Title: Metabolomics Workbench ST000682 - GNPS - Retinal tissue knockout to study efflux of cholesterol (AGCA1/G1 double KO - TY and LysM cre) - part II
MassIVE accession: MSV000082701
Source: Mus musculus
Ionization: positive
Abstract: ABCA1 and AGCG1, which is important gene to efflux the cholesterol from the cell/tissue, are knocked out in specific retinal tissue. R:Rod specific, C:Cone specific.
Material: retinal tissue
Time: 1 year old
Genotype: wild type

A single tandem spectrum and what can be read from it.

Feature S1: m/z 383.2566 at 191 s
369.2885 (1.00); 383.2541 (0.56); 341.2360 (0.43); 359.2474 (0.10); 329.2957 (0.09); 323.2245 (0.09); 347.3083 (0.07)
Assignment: Composition C20H40KO4+; not identified further. This ion alone may not settle the call. Some main peaks are unassigned, so the spectrum may be mixed.
